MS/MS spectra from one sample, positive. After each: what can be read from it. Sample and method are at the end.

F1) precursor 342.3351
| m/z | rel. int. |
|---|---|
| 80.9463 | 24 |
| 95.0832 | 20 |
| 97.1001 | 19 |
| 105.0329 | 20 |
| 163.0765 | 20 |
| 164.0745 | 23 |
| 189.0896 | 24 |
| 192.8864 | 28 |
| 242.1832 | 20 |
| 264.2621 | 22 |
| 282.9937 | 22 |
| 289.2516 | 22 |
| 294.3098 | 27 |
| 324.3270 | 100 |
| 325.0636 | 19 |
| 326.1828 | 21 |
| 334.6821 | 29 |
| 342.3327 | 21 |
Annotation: Best ion formula, uncertain: C21H44NO2+. Much of the strong signal is not assigned to this ion. RT 6.6 min.

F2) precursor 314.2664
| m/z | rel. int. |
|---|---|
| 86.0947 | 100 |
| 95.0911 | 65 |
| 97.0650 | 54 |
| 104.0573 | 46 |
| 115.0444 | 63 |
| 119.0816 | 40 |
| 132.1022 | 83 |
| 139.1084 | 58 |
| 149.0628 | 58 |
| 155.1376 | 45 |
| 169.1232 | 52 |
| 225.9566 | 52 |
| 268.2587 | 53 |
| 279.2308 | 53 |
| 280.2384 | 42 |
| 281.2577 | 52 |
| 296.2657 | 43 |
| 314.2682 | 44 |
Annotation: Best ion formula, uncertain: C18H36NO3+. This scan alone may not settle the call. Much of the strong signal is not assigned to this ion. RT 6.6 min.

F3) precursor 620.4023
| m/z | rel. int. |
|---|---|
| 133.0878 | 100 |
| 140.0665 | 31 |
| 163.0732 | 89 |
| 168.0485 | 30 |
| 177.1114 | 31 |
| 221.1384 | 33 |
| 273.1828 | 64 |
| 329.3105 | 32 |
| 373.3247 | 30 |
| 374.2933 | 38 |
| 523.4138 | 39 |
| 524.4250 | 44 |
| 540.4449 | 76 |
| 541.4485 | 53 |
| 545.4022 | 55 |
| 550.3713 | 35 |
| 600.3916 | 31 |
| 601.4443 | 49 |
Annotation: Best ion formula, uncertain: C28H62NO11S+. This ion alone may not settle the call. RT 7.2 min.

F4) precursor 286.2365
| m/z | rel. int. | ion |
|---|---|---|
| 76.0392 | 100 | C2H6NO2+ |
| 76.0510 | 43 |  |
| 77.0505 | 16 |  |
| 83.0833 | 32 |  |
| 85.0647 | 37 | C5H9O+ |
| 95.0852 | 24 | C7H11+ (C9H21NO3 lost) |
| 97.1002 | 22 | C7H13+ (C9H19NO3 lost) |
| 119.9595 | 10 |  |
| 155.1499 | 26 |  |
| 169.2153 | 3 |  |
| 211.2050 | 36 | C14H27O+ (C2H5NO2 lost) |
| 212.2078 | 32 |  |
| 239.2347 | 23 |  |
| 244.9912 | 15 |  |
| 251.1941 | 19 |  |
| 268.2977 | 18 |  |
| 286.2388 | 38 | C16H32NO3+ precursor |
Annotation: [M+H]+ of C16H31NO3; a weak lead is Gly-C14:0, CCCCCCCCCCCCCC(=O)NCC(=O)O or something close to it. RT 6.4 min.
Structure candidates for C16H31NO3 [M+H]+, most likely first: Gly-C14:0, CCCCCCCCCCCCCC(=O)NCC(=O)O: 0.44 | none of these: 0.56

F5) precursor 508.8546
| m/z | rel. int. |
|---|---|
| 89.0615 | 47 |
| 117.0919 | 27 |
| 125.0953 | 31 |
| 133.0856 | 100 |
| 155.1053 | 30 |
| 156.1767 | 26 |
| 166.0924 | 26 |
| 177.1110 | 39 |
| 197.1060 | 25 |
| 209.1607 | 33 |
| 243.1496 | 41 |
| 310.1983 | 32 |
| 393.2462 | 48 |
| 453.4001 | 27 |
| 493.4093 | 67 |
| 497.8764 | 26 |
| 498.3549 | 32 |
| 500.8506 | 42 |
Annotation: Low-mass fragments fit 117.0919 C6H13O2+. Formula: undetermined. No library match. RT 7.7 min.

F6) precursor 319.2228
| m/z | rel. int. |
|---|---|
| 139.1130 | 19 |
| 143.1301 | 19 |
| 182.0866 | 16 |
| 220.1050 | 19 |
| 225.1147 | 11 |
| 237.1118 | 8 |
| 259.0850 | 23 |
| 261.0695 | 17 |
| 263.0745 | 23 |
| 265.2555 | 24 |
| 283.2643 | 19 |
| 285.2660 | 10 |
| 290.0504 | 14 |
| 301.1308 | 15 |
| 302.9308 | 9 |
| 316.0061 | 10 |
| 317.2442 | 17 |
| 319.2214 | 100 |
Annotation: Best ion formula, uncertain: C18H32NaO3+. This ion alone may not settle the call. Much of the strong signal is not assigned to this ion. RT 6.6 min.

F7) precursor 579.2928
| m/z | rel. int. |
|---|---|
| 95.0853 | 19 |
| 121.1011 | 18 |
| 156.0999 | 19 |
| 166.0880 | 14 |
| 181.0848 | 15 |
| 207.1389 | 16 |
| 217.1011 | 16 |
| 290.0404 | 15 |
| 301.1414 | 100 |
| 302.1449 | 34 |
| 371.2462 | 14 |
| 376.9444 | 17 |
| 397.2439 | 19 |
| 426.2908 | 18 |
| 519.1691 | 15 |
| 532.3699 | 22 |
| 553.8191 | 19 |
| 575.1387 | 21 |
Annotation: Best ion formula, uncertain: C32H44NaO8+. This ion alone may not settle the call. Much of the strong signal is not assigned to this ion. RT 6.5 min.

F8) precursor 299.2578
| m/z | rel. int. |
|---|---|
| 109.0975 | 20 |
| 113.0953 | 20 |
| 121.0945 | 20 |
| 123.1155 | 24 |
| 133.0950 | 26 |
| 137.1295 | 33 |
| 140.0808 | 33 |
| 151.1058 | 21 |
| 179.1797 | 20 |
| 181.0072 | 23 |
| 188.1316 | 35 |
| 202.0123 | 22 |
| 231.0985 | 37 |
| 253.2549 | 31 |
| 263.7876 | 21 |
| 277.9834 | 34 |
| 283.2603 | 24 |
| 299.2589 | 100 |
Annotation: Best ion formula, uncertain: C18H35O3+. Much of the strong signal is not assigned to this ion. RT 6.8 min.

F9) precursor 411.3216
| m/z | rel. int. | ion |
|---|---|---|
| 84.0429 | 14 | C4H6NO+ |
| 97.1002 | 24 | C7H13+ |
| 121.1032 | 15 |  |
| 129.0647 | 53 | C5H9N2O2+ |
| 130.0496 | 100 | C5H8NO3+ |
| 131.0502 | 13 |  |
| 147.0753 | 46 | C5H11N2O3+ |
| 151.0951 | 15 | C6H15O4+ |
| 165.1567 | 13 |  |
| 265.2548 | 19 |  |
| 267.2667 | 13 | C18H35O+ (C5H8N2O3 lost) |
| 282.2763 | 22 | C18H36NO+ (C5H7NO3 lost) |
| 333.2980 | 27 | C19H41O4+ (C4H2N2 lost) |
| 352.1992 | 15 |  |
| 394.2896 | 23 |  |
| 394.3328 | 13 |  |
| 395.3069 | 16 |  |
| 411.3199 | 70 | C23H43N2O4+ precursor |
Annotation: Tentatively the lipid FA 18:1 amide of glutamine (C23H42N2O4, [M+H]+). RT 6.6 min.

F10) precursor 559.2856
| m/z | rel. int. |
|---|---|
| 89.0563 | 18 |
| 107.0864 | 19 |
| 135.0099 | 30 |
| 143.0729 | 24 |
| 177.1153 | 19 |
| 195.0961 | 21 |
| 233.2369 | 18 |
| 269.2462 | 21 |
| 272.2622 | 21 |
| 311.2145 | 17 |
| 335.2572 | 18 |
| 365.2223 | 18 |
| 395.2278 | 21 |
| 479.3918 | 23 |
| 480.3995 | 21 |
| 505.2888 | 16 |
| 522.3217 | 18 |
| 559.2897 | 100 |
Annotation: Low-mass fragments fit 107.0864 C8H11+. Formula: undetermined. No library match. RT 7.2 min.

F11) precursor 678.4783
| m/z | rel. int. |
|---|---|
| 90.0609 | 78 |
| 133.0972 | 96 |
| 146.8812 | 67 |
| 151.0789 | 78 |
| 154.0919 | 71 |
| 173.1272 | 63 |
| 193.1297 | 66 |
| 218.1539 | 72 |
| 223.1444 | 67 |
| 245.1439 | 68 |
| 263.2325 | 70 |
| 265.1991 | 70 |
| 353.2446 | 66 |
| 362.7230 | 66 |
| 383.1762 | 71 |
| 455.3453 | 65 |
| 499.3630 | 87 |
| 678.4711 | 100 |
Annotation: Best ion formula, uncertain: C35H68NO11+. This scan alone may not settle the call. RT 6.7 min.

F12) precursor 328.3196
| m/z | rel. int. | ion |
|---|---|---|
| 105.0717 | 7 |  |
| 109.1037 | 7 |  |
| 167.1092 | 6 |  |
| 200.1095 | 6 |  |
| 227.1085 | 5 |  |
| 231.2042 | 6 |  |
| 268.3011 | 5 | C18H38N+ (C2H4O2 lost) |
| 280.2975 | 13 | C19H38N+ (CH4O2 lost) |
| 281.3044 | 5 |  |
| 285.1317 | 5 |  |
| 292.2996 | 12 | C20H38N+ (2 H2O lost) |
| 307.2155 | 7 |  |
| 309.1838 | 8 |  |
| 310.3095 | 100 | C20H40NO+ (H2O lost) |
| 310.3607 | 6 |  |
| 311.3108 | 11 |  |
| 312.3133 | 5 |  |
| 328.3197 | 9 | C20H42NO2+ precursor |
Annotation: Ion C20H42NO2+, likely [M+H]+ of C20H41NO2; structure open. RT 6.3 min.

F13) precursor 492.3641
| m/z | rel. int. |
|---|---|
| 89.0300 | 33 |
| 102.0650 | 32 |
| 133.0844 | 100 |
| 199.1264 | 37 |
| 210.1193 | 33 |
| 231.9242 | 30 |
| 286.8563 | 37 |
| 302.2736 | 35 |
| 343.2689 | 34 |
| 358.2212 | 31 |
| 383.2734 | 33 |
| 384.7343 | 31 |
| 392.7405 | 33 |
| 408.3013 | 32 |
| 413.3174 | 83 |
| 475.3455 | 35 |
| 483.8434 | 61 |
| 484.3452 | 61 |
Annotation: Low-mass fragments fit 102.0650 C3H8N3O+. Formula: undetermined. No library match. RT 7.1 min.

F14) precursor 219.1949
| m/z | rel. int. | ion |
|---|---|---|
| 89.0601 | 24 |  |
| 95.0814 | 16 |  |
| 103.0761 | 37 | C5H11O2+ (C7H16O lost) |
| 118.0901 | 22 |  |
| 123.1221 | 23 |  |
| 128.9310 | 17 |  |
| 129.1274 | 23 | C8H17O+ (C4H10O2 lost) |
| 139.1084 | 19 |  |
| 163.1471 | 19 |  |
| 201.1848 | 81 | C12H25O2+ (H2O lost) |
| 201.2149 | 19 |  |
| 201.7947 | 7 |  |
| 204.0830 | 6 |  |
| 208.9367 | 14 |  |
| 219.1957 | 100 | C12H27O3+ precursor |
Annotation: Best ion formula, uncertain: C12H27O3+. RT 6.5 min.
Structure candidates for C12H26O3 [M+H]+, most likely first: 8,8-Dimethoxy-2,6-dimethyl-2-octanol, COC(CC(C)CCCC(C)(C)O)OC: 0.17 | none of these: 0.83

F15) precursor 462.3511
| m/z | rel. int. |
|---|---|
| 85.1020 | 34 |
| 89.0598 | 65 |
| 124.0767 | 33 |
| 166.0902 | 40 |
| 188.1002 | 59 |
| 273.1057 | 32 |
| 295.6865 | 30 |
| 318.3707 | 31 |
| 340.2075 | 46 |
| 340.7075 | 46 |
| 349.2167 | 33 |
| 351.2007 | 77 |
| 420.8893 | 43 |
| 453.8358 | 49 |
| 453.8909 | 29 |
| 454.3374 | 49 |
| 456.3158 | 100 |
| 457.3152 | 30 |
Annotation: Low-mass fragments fit 124.0767 C7H10NO+, 89.0598 C4H9O2+, 85.1020 C6H13+. Formula: undetermined. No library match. RT 7.7 min.

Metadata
Species: Homo sapiens
Mass spectrometer: maXis
Study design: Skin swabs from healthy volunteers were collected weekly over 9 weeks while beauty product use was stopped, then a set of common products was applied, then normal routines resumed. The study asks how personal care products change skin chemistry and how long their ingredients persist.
Run details: clinical group: healthy; method: C18 positive ESI, maXis Q-TOF; treatment: personal products resumed; material: skin swab, Foot; time: week 8.5
Project: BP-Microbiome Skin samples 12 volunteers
